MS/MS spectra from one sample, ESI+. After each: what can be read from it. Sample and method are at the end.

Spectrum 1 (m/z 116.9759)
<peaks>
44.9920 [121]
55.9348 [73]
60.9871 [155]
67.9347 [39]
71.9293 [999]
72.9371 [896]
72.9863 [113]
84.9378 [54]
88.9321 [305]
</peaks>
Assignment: Reads as inorganic or metal-containing ion.

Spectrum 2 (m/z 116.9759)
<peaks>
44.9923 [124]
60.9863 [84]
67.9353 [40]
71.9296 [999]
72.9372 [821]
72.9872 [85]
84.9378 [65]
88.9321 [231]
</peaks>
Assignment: Reads as inorganic or metal-containing ion.

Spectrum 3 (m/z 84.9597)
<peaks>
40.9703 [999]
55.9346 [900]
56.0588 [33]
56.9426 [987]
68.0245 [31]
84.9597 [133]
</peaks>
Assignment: Reads as inorganic or metal-containing ion.

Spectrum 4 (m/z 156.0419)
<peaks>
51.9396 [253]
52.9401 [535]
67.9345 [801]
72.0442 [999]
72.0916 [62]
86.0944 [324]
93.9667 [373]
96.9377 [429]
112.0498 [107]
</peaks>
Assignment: Small ions: 72.0442 C3H6NO+.

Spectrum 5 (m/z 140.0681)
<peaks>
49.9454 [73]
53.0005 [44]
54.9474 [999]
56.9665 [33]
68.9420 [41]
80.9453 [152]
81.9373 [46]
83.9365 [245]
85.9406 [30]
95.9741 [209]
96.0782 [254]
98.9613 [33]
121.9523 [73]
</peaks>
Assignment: Ion formula probably C5H11NNaO2+. This spectrum alone may not be enough to confirm it. Some main peaks are unassigned, so the spectrum may be mixed.

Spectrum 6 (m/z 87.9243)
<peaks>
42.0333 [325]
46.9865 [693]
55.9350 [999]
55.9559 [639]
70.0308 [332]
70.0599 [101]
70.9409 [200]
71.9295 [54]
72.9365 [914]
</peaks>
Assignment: Reads as inorganic or metal-containing ion.

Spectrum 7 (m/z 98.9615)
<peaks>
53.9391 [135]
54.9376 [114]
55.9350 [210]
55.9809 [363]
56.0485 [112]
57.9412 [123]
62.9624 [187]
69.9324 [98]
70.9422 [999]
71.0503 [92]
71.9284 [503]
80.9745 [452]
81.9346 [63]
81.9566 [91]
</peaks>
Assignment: Reads as inorganic or metal-containing ion.

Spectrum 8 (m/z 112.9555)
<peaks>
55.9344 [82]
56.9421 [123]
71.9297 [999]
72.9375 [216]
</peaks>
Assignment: Reads as inorganic or metal-containing ion.

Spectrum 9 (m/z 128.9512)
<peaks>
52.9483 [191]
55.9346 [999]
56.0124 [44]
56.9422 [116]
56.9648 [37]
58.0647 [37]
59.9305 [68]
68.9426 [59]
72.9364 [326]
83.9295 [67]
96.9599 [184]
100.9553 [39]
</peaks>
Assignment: Reads as inorganic or metal-containing ion.

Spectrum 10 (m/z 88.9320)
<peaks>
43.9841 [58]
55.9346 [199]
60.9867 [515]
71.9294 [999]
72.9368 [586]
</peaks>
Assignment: Reads as inorganic or metal-containing ion.

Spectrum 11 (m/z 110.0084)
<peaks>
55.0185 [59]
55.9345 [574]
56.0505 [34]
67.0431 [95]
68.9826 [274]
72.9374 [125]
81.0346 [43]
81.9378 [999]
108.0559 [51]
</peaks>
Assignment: Reads as inorganic or metal-containing ion.

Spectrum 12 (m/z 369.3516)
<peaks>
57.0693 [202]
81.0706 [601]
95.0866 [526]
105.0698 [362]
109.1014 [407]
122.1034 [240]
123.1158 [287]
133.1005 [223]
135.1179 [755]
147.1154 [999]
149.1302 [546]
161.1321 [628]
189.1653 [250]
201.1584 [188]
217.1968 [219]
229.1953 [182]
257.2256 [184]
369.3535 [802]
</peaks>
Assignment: Small ions: 161.1321 C12H17+, 133.1005 C10H13+, 109.1014 C8H13+, 105.0698 C8H9+, 57.0693 C4H9+.

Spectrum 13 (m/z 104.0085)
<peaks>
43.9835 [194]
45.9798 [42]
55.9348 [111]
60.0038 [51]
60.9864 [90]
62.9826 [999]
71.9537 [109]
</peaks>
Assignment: Reads as inorganic or metal-containing ion.

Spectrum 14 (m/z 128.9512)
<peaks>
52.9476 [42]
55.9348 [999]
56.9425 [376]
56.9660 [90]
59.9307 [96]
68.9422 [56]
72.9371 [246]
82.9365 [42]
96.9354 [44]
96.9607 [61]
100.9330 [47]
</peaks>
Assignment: Reads as inorganic or metal-containing ion.

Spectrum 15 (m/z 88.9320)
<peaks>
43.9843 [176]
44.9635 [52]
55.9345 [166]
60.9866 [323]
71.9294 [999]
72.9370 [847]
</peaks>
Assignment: Reads as inorganic or metal-containing ion.

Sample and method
Species: Homo sapiens
Acquired on: 6545 Q-TOF LC/MS
Study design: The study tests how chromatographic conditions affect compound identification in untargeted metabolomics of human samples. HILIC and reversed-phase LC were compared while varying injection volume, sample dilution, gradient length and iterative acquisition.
Dose: 20 uL injection
Project: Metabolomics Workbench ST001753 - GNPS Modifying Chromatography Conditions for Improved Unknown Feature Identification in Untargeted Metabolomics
